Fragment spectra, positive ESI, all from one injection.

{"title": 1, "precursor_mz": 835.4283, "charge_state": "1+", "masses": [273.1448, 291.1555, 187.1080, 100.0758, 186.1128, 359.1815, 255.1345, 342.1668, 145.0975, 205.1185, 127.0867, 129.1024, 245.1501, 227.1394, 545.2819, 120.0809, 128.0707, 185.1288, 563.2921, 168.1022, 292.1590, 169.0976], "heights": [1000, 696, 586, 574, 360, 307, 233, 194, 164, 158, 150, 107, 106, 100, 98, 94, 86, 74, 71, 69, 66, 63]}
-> By mass alone: 169.0976 C8H13N2O2+, 168.1022 C9H14NO2+, 145.0975 C6H13N2O2+, 128.0707 C6H10NO2+, 127.0867 C6H11N2O+, 100.0758 C5H10NO+. RT = 3.1 min

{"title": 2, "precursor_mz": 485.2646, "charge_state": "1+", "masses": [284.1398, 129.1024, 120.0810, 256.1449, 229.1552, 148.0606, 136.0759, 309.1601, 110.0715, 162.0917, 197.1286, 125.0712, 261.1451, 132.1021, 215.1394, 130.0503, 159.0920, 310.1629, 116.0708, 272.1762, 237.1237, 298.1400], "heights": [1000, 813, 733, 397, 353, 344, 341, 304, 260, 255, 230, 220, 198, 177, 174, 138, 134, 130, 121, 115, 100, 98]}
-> By mass alone: 159.0920 C10H11N2+, 148.0606 C5H10NO4+, 132.1021 C6H14NO2+, 130.0503 C5H8NO3+, 125.0712 C6H9N2O+, 116.0708 C5H10NO2+, 110.0715 C5H8N3+. Often a marker: 110.0715 (histidine immonium); isomers are possible. RT = 3.0 min

{"title": 3, "precursor_mz": 479.2876, "charge_state": "1+", "masses": [120.0809, 136.0759, 235.1080, 207.1131, 245.1863, 265.1553, 295.1654, 187.1443, 348.2057, 157.1337, 129.1023, 215.1394, 197.1287, 166.0866, 185.1287, 199.1078, 221.1286, 132.1020, 249.1236, 110.0714, 171.1129, 280.1745], "heights": [1000, 989, 818, 736, 410, 408, 347, 189, 181, 173, 172, 144, 133, 129, 125, 123, 115, 107, 100, 99, 99, 98], "ion": ["", "", "C12H15N2O3+", "C11H15N2O2+", "C12H25N2O3+", "C14H21N2O3+", "C15H23N2O4+ (C9H16N2O2 lost)", "C9H19N2O2+", "C19H28N2O4+•", "C8H17N2O+", "", "C10H19N2O3+", "C10H17N2O2+", "C9H12NO2+", "C9H17N2O2+", "C9H15N2O3+", "C12H17N2O2+", "C6H14NO2+", "C13H17N2O3+", "C5H8N3+", "C8H15N2O2+", ""]}
-> Ion formula probably C24H39N4O6+. May be an in-source fragment. Estimated probability 0.57. RT = 3.1 min

{"title": 4, "precursor_mz": 463.2565, "charge_state": "1+", "masses": [120.0810, 237.1238, 199.1808, 185.0923, 157.0975, 263.1395, 227.1758, 265.1552, 279.1708, 298.1765, 463.2621, 171.1495, 199.1446, 229.1551, 167.0819, 235.1082, 211.1445, 314.1505, 173.1287, 207.1131, 136.0759, 183.1492], "heights": [1000, 607, 564, 364, 327, 308, 254, 215, 196, 126, 117, 106, 101, 94, 89, 88, 87, 82, 77, 71, 68, 66], "ion": ["", "C12H17N2O3+", "C11H23N2O+", "C8H13N2O3+", "C7H13N2O2+", "C14H19N2O3+", "C12H23N2O2+", "C14H21N2O3+ (C9H14N2O3 lost)", "C15H23N2O3+ (C8H12N2O3 lost)", "C14H24N3O4+ (C9H11NO2 lost)", "", "C9H19N2O+", "C10H19N2O2+", "C11H21N2O3+", "C8H11N2O2+", "C12H15N2O3+", "C11H19N2O2+", "C17H20N3O3+ (C6H15NO3 lost)", "C8H17N2O2+", "C11H15N2O2+", "", "C10H19N2O+"]}
-> Ion formula probably C23H35N4O6+. This scan alone may not settle the call. Estimated probability 0.63. RT = 3.1 min

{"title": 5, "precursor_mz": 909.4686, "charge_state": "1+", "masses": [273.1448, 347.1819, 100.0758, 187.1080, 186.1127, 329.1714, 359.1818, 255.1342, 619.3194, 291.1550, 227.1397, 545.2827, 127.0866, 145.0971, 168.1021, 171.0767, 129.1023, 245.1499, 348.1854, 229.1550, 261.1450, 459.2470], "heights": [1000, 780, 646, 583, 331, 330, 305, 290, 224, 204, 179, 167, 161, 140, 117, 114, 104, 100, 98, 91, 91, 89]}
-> By mass alone: 171.0767 C7H11N2O3+, 145.0971 C6H13N2O2+, 127.0866 C6H11N2O+, 100.0758 C5H10NO+. RT = 3.0 min

{"title": 6, "precursor_mz": 691.3473, "charge_state": "1+", "masses": [213.1236, 201.1236, 332.1642, 116.0707, 173.1287, 251.1218, 245.1286, 214.1274, 287.1424, 360.1927, 120.0808, 104.0528, 217.1339, 129.1024, 159.0919, 136.0757, 197.1288, 279.1167, 328.2238, 330.1819, 171.0766, 102.0551], "heights": [1000, 198, 134, 80, 56, 52, 51, 46, 46, 43, 38, 34, 28, 25, 25, 20, 19, 18, 17, 16, 15, 15], "ion": ["C10H17N2O3+", "C9H17N2O3+", "", "C5H10NO2+", "C8H17N2O2+", "C13H19N2OS+", "C14H17N2O2+", "", "", "", "", "", "", "", "", "", "", "", "", "", "", ""]}
-> Ion formula probably C33H51N6O8S+. Estimated probability 0.89. RT = 3.1 min

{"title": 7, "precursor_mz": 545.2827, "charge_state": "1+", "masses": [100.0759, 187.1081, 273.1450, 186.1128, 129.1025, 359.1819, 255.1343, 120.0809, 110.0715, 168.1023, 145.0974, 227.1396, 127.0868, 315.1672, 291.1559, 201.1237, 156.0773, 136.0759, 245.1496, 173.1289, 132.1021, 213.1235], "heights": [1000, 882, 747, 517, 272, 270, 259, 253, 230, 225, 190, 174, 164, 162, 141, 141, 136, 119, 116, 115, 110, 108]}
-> The ion at 273.1450 would be the monomer if this is a proton-bound dimer. Ranked ion formulas (unconfirmed): C24H41N4O10+, score 0.14. By mass alone: 173.1289 C8H17N2O2+, 168.1023 C9H14NO2+, 145.0974 C6H13N2O2+, 132.1021 C6H14NO2+, 127.0868 C6H11N2O+, 110.0715 C5H8N3+, 100.0759 C5H10NO+. Often a marker: 110.0715 (histidine immonium); isomers are possible. RT = 3.0 min

{"title": 8, "precursor_mz": 350.2079, "charge_state": "1+", "masses": [157.1339, 130.0653, 185.1287, 120.0809, 166.0865, 192.1021, 191.1181, 158.1371, 279.1707, 131.0686, 305.1866, 136.0759, 170.0604, 132.0810, 129.1024, 121.0843, 186.1322, 158.1179, 167.0898], "heights": [1000, 351, 203, 197, 191, 59, 56, 44, 44, 23, 22, 17, 16, 15, 15, 11, 11, 10, 10], "ion": ["C8H17N2O+ (C10H11NO3 lost)", "C9H8N+", "C9H17N2O2+ (C9H11NO2 lost)", "", "C9H12NO2+ (C9H16N2O2 lost)", "C11H14NO2+ (C7H14N2O2 lost)", "C11H15N2O+ (C7H13NO3 lost)", "", "C15H23N2O3+ (C3H5NO lost)", "", "", "", "", "", "", "", "", "", ""]}
-> [M+H]+ of C18H27N3O4; a weak lead is Ala-Leu-Phe, CC(C)CC(NC(=O)C(C)N)C(=O)NC(Cc1ccccc1)C(=O)O or something close to it. Estimated probability 0.50. RT = 3.0 min

{"title": 9, "precursor_mz": 820.3879, "charge_state": "1+", "masses": [342.1664, 245.1136, 201.1236, 332.1646, 343.1700, 287.1432, 245.1284, 251.1215, 173.1287, 489.2347, 104.0529, 195.1129, 129.1022, 155.0819, 217.1338, 120.0808, 280.1654, 229.1551, 136.0759, 171.0766, 143.0816, 558.2743], "heights": [1000, 267, 103, 87, 82, 44, 43, 31, 28, 25, 24, 22, 20, 20, 20, 18, 16, 15, 14, 14, 13, 13], "ion": ["", "C10H17N2O5+", "C9H17N2O3+", "", "", "", "C14H17N2O2+", "", "", "", "", "", "", "", "", "", "", "", "", "", "", ""]}
-> Ion formula probably C38H58N7O11S+. Estimated probability 0.72. RT = 3.0 min

{"title": 10, "precursor_mz": 490.2678, "charge_state": "1+", "masses": [447.2721, 175.1192, 200.1395, 308.1609, 263.1403, 212.1032, 325.1876, 120.0809, 245.1652, 228.1346, 229.1550, 213.1237, 211.1445, 183.1495, 104.0530, 158.0927, 456.2133, 307.1769, 129.1024, 317.1610, 266.1501, 184.1082], "heights": [1000, 399, 302, 295, 270, 265, 233, 219, 194, 174, 141, 133, 131, 121, 119, 113, 108, 99, 99, 96, 89, 88], "ion": ["", "C6H15N4O2+", "C9H18N3O2+", "C15H22N3O4+ (C9H14N2O2 lost)", "C14H19N2O3+", "C9H14N3O3+", "C15H25N4O4+ (C9H11NO2 lost)", "", "C15H21N2O+", "C10H18N3O3+", "C11H21N2O3+", "C10H17N2O3+", "C11H19N2O2+", "C10H19N2O+", "", "C6H12N3O2+", "", "C15H23N4O3+ (C9H13NO3 lost)", "", "C16H21N4O3+ (C8H15NO3 lost)", "C13H20N3O3+", "C8H14N3O2+"]}
-> Ion formula probably C24H36N5O6+. This scan alone may not settle the call. Estimated probability 0.84. RT = 3.1 min

{"title": 11, "precursor_mz": 408.2519, "charge_state": "1+", "masses": [249.1601, 136.0759, 120.0810, 166.0865, 277.1551, 215.1394, 250.1637, 197.1287, 245.1864, 132.1021, 137.0792, 129.1024, 295.1653, 143.1181, 243.1344, 157.1339, 110.0715, 279.1705, 225.1236, 345.1114, 144.0810, 233.1651], "heights": [1000, 574, 142, 118, 111, 111, 78, 56, 51, 33, 27, 26, 22, 19, 17, 16, 15, 14, 14, 13, 13, 12], "ion": ["C14H21N2O2+ (C7H13NO3 lost)", "", "", "C9H12NO2+", "C15H21N2O3+ (C6H13NO2 lost)", "C10H19N2O3+ (C11H15NO2 lost)", "", "C10H17N2O2+", "C12H25N2O3+ (C9H9NO2 lost)", "", "", "", "", "", "", "", "", "", "", "", "", ""]}
-> [M+H]+ of C21H33N3O5; a weak lead is Neurotensin 11-13, CCC(C)C(NC(=O)C(N)Cc1ccc(O)cc1)C(=O)NC(CC(C)C)C(=O)O or something close to it. Estimated probability 0.52. RT = 3.0 min.
Ranked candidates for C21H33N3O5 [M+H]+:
  0.07 Tyr-Leu-Leu, CC(C)CC(NC(=O)C(CC(C)C)NC(=O)C(N)Cc1ccc(O)cc1)C(=O)O
  0.04 Neurotensin 11-13, CCC(C)C(NC(=O)C(N)Cc1ccc(O)cc1)C(=O)NC(CC(C)C)C(=O)O
  0.89 not listed

{"title": 12, "precursor_mz": 751.3539, "charge_state": "1+", "masses": [360.1042, 199.1807, 231.0615, 277.1187, 227.1758, 525.1838, 342.0936, 185.0560, 332.1090, 473.1887, 245.0771, 120.0808, 203.0664, 344.1461, 166.0865, 314.0985, 507.1727, 102.0551, 461.1668, 295.1292, 158.0447, 457.2307], "heights": [1000, 779, 749, 612, 250, 248, 224, 222, 211, 175, 163, 163, 155, 139, 126, 125, 119, 117, 117, 113, 96, 95], "ion": ["C13H18N3O9+", "C11H23N2O+", "C8H11N2O6+", "C14H17N2O4+", "C12H23N2O2+", "C22H29N4O11+", "C13H16N3O8+", "C7H9N2O4+", "C12H18N3O8+", "C19H29N4O10+", "C9H13N2O6+", "", "C7H11N2O5+", "C14H22N3O7+", "C9H12NO2+", "C12H16N3O7+", "C22H27N4O10+", "C4H8NO2+", "", "C14H19N2O5+", "C6H8NO4+", "C20H33N4O8+"]}
-> C34H51N6O13+; most likely C34H50N6O13 as [M+H]+. No structure assigned. Estimated probability 0.90. RT = 3.0 min

{"title": 13, "precursor_mz": 608.3869, "charge_state": "1+", "masses": [133.0861, 166.0866, 143.1181, 171.1131, 177.1124, 120.0810, 329.1461, 131.0705, 304.1659, 129.1024, 247.1445, 414.2357, 283.1404, 213.1235, 175.0968, 219.1494, 136.0758, 301.1511, 296.1968, 110.0715, 134.0892, 132.1022], "heights": [1000, 363, 327, 254, 232, 179, 93, 76, 76, 69, 64, 60, 54, 53, 47, 46, 46, 46, 43, 40, 35, 34], "ion": ["C6H13O3+", "C9H12NO2+", "", "", "C8H17O4+", "", "", "C6H11O3+", "", "", "", "", "", "", "C8H15O4+", "", "", "", "", "", "", ""]}
-> Ion formula probably C26H58NO14+. This scan alone may not settle the call. Estimated probability 0.88. RT = 3.0 min

{"title": 14, "precursor_mz": 359.1581, "charge_state": "1+", "masses": [359.1584, 246.0741, 199.1807, 227.1757, 154.0840, 120.0810, 200.1843, 263.1395, 129.1024, 247.0776, 245.1865, 228.0633, 147.1131, 130.0865, 203.1397, 132.1021, 128.1071, 183.1132, 228.1793, 110.0714, 181.1338, 116.0708], "heights": [1000, 893, 699, 145, 122, 118, 110, 86, 62, 56, 52, 47, 38, 29, 25, 24, 22, 20, 17, 16, 16, 16], "ion": ["C17H24N2NaO5+ precursor", "C11H13NNaO4+ (C6H11NO lost)", "", "", "C6H13NNaO2+", "", "", "C14H19N2O3+ (C3H5NaO2 lost)", "", "", "", "C11H11NNaO3+ (C6H13NO2 lost)", "C6H15N2O2+", "", "", "", "", "", "", "", "", ""]}
-> Ion formula probably C17H24N2NaO5+. Another ion of the same compound would help confirm this. Estimated probability 0.79. RT = 3.1 min

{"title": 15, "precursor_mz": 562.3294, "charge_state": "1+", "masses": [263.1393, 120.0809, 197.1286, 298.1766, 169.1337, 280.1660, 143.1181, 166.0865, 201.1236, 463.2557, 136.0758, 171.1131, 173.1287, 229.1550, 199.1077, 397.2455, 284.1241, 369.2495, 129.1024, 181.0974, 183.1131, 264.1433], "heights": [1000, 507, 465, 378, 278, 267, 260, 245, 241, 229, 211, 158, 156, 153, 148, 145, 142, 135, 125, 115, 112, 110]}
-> By mass alone: 173.1287 C8H17N2O2+, 171.1131 C8H15N2O2+, 169.1337 C9H17N2O+, 143.1181 C7H15N2O+. RT = 3.1 min

{"title": 16, "precursor_mz": 358.2703, "charge_state": "1+", "masses": [199.1807, 227.1757, 245.1863, 200.1841, 132.1021, 120.0809, 228.1793, 129.1025, 210.1158, 246.1901, 181.1338, 110.0715], "heights": [1000, 270, 223, 68, 28, 23, 22, 17, 16, 14, 14, 10], "ion": ["C11H23N2O+ (C7H13NO3 lost)", "C12H23N2O2+ (C6H13NO2 lost)", "C12H25N2O3+ (C6H11NO lost)", "", "", "", "", "", "", "", "", ""]}
-> C18H36N3O4+; most likely C18H35N3O4 as [M+H]+. No structure assigned. Estimated probability 0.99. RT = 3.1 min.
Ranked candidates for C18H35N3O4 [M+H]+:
  0.17 Leu-leu-leu, CC(C)CC(N)C(=O)NC(CC(C)C)C(=O)NC(CC(C)C)C(=O)O
  0.03 Ile-Ile-Ile, CCC(C)C(N)C(=O)NC(C(=O)NC(C(=O)O)C(C)CC)C(C)CC
  0.80 not listed

{"title": 17, "precursor_mz": 378.2393, "charge_state": "1+", "masses": [185.1650, 213.1600, 166.0865, 120.0809, 279.1707, 186.1684, 167.0898, 121.0842, 219.1495, 265.1552, 265.1164, 214.1636, 183.1130, 184.1165, 230.1585, 280.1743, 233.1286], "heights": [1000, 253, 131, 128, 85, 67, 35, 34, 27, 23, 19, 19, 18, 14, 14, 12, 11], "ion": ["C10H21N2O+ (C10H11NO3 lost)", "C11H21N2O2+ (C9H11NO2 lost)", "C9H12NO2+", "", "C15H23N2O3+ (C5H9NO lost)", "", "", "", "", "", "", "", "", "", "", "", ""]}
-> [M+H]+ of C20H31N3O4; a weak lead is Val-Leu-Phe, CC(C)CC(NC(=O)C(N)C(C)C)C(=O)NC(Cc1ccccc1)C(=O)O or something close to it. Estimated probability 0.53. RT = 3.1 min.
Ranked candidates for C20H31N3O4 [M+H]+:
  0.04 Val-Leu-Phe, CC(C)CC(NC(=O)C(N)C(C)C)C(=O)NC(Cc1ccccc1)C(=O)O
  0.04 Val-Ile-Phe, CCC(C)C(NC(=O)C(N)C(C)C)C(=O)NC(Cc1ccccc1)C(=O)O
  0.04 Ile-Val-Phe, CCC(C)C(N)C(=O)NC(C(=O)NC(Cc1ccccc1)C(=O)O)C(C)C
  0.03 Leu-Val-Phe, CC(C)CC(N)C(=O)NC(C(=O)NC(Cc1ccccc1)C(=O)O)C(C)C
  0.85 not listed

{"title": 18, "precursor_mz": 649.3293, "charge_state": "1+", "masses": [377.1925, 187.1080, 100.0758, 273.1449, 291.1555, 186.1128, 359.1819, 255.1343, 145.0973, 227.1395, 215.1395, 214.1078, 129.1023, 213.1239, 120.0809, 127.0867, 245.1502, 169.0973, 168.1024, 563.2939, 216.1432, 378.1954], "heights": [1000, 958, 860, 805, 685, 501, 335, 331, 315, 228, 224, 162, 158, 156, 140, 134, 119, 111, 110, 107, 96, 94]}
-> Ranked ion formulas (unconfirmed): C28H49N4O13+, score 0.11. By mass alone: 169.0973 C8H13N2O2+, 168.1024 C9H14NO2+, 145.0973 C6H13N2O2+, 127.0867 C6H11N2O+, 100.0758 C5H10NO+. RT = 3.1 min

{"title": 19, "precursor_mz": 473.2401, "charge_state": "1+", "masses": [158.0967, 229.1551, 185.1075, 298.1919, 183.1495, 211.1445, 243.1343, 196.0759, 171.1131, 231.1706, 129.1024, 215.1393, 120.0809, 199.1807, 148.0607, 228.1346, 326.1866, 263.1419, 253.1185, 271.1292, 242.1503, 299.1242], "heights": [1000, 755, 644, 642, 547, 500, 467, 353, 335, 297, 270, 262, 254, 223, 217, 211, 208, 199, 190, 181, 168, 157], "ion": ["C11H12N+", "C11H21N2O3+", "C12H13N2+", "C18H24N3O+ (C6H9NO5 lost)", "C10H19N2O+", "C11H19N2O2+", "C11H19N2O4+", "C13H10NO+", "C8H15N2O2+", "C11H23N2O3+", "", "C10H19N2O3+", "", "C11H23N2O+", "C5H10NO4+", "C10H18N3O3+", "C19H24N3O2+ (C5H9NO4 lost)", "C17H17N3+•", "C12H17N2O4+", "C12H19N2O5+", "C11H20N3O3+", "C13H19N2O6+ (C11H14N2 lost)"]}
-> C24H33N4O6+; most likely C24H32N4O6 as [M+H]+. No structure assigned. This scan alone may not settle the call. Estimated probability 0.90. RT = 3.0 min

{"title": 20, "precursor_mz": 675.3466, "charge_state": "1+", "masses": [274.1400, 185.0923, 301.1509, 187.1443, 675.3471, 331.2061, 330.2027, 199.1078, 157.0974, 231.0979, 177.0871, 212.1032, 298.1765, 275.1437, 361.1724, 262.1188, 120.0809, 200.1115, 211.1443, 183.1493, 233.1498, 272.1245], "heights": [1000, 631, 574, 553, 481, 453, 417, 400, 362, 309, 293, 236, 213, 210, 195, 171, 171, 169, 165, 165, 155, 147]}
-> By mass alone: 157.0974 C7H13N2O2+. RT = 3.1 min

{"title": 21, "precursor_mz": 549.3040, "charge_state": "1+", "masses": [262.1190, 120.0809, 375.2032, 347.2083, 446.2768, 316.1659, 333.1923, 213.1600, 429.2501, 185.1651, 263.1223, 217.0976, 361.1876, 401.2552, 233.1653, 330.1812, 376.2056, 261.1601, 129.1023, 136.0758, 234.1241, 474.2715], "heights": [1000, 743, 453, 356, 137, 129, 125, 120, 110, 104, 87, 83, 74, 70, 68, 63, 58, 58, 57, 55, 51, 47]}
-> Not annotated. RT = 3.1 min

{"title": 22, "precursor_mz": 590.3560, "charge_state": "1+", "masses": [261.1237, 378.2029, 233.1288, 281.1500, 213.1236, 185.1651, 379.2061, 136.0758, 262.1277, 213.1599, 234.1324, 360.1925, 279.1343, 120.0810, 245.1286, 159.0920, 282.1538, 129.1025, 217.1339, 229.1550, 211.1439, 110.0714], "heights": [1000, 900, 849, 332, 179, 132, 102, 100, 71, 68, 57, 55, 49, 48, 44, 37, 31, 31, 27, 26, 23, 22], "ion": ["C14H17N2O3+", "C19H28N3O5+", "C13H17N2O2+", "C14H21N2O4+", "C10H17N2O3+", "C10H21N2O+", "", "", "", "C11H21N2O2+", "", "C19H26N3O4+", "C14H19N2O4+", "", "C14H17N2O2+", "", "", "", "", "", "", ""]}
-> C30H48N5O7+; most likely C30H47N5O7 as [M+H]+. No structure assigned. Estimated probability 0.90. RT = 3.2 min

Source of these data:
Organism or sample type: Rhodococcus sp. OK270
MS platform: Q Exactive
Method: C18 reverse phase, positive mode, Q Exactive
Medium: R2A
Material: culture supernatant
Strain: Rhodococcus sp. OK270
Extract: methanol-water (1:1)
Study: Populus trees 153 microbial isolates
Accession: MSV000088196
